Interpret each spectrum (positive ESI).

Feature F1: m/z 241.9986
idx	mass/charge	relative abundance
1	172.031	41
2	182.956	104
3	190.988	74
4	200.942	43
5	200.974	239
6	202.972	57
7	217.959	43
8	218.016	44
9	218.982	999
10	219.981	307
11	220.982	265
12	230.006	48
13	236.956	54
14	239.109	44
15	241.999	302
Likely inorganic or metal-containing ion. (p = 0.80). Eluted at 13 s.

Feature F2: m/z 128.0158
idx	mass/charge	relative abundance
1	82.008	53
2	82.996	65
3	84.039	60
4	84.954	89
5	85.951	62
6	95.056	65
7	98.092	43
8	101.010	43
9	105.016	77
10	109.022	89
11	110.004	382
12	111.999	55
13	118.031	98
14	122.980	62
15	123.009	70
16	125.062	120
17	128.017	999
Ion formula C5H6NOS+; adduct and structure open. A better scan would help confirm this. Eluted at 14 s.

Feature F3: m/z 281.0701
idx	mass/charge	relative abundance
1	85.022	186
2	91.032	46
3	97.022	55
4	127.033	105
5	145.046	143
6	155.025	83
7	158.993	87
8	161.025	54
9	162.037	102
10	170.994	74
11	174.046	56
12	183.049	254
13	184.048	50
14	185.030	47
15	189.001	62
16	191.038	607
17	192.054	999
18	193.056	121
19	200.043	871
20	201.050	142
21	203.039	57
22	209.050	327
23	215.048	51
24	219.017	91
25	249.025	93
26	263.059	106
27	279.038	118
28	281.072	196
Probably not a sample metabolite as such: calcium adduct ion, CaC12H17O5+. (p = 0.55). Eluted at 15 s.

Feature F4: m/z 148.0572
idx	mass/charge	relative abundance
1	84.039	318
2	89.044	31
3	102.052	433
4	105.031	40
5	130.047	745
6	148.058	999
Ion formula probably C3H11NNaO4+. This ion alone may not settle the call. Eluted at 16 s.

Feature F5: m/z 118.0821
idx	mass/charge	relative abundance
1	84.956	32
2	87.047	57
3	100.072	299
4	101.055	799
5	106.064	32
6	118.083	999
Mass differences fit NH3 to 101.055, H2O to 100.072. Eluted at 16 s.

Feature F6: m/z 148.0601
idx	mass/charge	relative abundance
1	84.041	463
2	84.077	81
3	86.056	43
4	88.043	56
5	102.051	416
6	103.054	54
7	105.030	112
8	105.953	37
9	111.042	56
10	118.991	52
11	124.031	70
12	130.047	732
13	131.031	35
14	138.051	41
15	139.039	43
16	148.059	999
Ion formula C5H10NO4+; adduct and structure open. Eluted at 17 s.

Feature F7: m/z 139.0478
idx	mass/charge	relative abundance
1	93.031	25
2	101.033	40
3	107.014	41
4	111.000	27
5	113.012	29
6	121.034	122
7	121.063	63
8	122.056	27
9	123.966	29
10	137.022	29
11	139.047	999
Ion formula C4H8N2NaO2+; adduct and structure open. A better scan would help confirm this. Eluted at 20 s.

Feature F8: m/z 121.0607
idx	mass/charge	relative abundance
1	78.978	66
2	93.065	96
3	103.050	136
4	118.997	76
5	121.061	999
C3H9N2O3+; most likely C3H8N2O3 as [M+H]+. No structure assigned. (p = 0.89). Eluted at 24 s.
Peak formulas, by exact mass: 93.065: C2H9N2O2+ (loss of CO); 103.050: C3H7N2O2+ (loss of H2O); 121.061: C3H9N2O3+ precursor

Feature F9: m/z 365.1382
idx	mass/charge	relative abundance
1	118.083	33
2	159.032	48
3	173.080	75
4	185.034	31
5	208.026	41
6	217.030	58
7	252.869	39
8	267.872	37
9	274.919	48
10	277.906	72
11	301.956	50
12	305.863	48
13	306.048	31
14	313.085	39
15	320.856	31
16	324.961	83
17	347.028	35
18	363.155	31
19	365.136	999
Ion formula probably C20H22NaO5+. This ion alone may not settle the call. Eluted at 31 s.

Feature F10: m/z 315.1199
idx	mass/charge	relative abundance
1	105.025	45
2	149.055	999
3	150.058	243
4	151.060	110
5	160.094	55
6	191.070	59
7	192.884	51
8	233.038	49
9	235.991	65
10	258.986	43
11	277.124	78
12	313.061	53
Ion formula probably C18H19O5+. A better scan would help confirm this. Much of the strong signal is not assigned to this ion. Eluted at 32 s.

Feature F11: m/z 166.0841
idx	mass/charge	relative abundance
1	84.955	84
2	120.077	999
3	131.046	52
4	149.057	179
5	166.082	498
Mass differences fit NH3 to 149.057, CH2O2 to 120.077. Formula candidates: C7H13NNaO2+ 0.20. Eluted at 35 s.

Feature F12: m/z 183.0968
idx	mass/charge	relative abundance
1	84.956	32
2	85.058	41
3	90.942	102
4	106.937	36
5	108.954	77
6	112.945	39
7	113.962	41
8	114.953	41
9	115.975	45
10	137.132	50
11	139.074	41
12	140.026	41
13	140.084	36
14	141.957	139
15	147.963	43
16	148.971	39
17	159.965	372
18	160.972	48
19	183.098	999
Likely inorganic or metal-containing ion. A better scan would help confirm this. (p = 0.78). Eluted at 84 s.

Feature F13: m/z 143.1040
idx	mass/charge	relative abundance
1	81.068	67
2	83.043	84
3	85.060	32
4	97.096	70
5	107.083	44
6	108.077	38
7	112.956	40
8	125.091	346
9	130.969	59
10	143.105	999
Ion formula probably C6H16NaO2+. This ion alone may not settle the call. (p = 0.85). Eluted at 90 s.
Peak formulas, by exact mass: 125.091: C6H14NaO+ (loss of H2O); 143.105: C6H16NaO2+ precursor

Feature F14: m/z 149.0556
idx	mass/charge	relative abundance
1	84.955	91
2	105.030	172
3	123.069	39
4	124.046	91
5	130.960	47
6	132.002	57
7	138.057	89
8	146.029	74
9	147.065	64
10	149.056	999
Ion formula probably C7H10NaO2+. A better scan would help confirm this. Eluted at 93 s.

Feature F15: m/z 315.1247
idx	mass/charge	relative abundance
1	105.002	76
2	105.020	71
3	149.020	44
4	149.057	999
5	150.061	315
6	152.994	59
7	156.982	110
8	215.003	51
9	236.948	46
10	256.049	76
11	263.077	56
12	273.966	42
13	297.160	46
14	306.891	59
Ion formula probably C18H19O5+. A better scan would help confirm this. Much of the strong signal is not assigned to this ion. Eluted at 100 s.

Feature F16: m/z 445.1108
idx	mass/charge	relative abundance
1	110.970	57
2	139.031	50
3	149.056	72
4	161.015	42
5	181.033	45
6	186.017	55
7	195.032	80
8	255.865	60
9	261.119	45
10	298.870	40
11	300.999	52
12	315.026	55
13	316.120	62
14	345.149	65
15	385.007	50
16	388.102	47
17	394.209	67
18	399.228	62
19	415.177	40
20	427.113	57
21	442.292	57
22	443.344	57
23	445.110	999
Ion formula C20H22NaO10+; adduct and structure open. This ion alone may not settle the call. Eluted at 123 s.

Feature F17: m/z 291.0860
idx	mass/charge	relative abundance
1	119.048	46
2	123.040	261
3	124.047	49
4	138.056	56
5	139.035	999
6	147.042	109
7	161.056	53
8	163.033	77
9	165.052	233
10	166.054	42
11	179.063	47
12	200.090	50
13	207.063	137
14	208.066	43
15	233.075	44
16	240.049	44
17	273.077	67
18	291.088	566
Ion formula C15H15O6+; adduct and structure open. A better scan would help confirm this. Much of the strong signal is not assigned to this ion. Eluted at 124 s.

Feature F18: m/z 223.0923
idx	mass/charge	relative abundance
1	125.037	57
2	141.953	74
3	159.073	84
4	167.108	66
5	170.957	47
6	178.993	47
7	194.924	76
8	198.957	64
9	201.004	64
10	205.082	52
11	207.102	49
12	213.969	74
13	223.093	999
Ion formula probably C10H16NaO4+. A better scan would help confirm this. Eluted at 125 s.

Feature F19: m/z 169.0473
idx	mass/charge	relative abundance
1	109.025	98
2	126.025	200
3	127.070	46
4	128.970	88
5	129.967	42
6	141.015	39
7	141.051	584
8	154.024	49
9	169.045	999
Ion formula probably C6H10NaO4+. A better scan would help confirm this. (p = 0.76). Eluted at 130 s.
Peak formulas, by exact mass: 109.025: C4H6NaO2+ (loss of C2H4O2); 141.015: C4H6NaO4+ (loss of C2H4); 141.051: C5H10NaO3+ (loss of CO); 169.045: C6H10NaO4+ precursor

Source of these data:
Source: Homo sapiens
Acquired on: maXis
Clinical group: healthy
Material: feces
Study: DrugMetabolism
Accession: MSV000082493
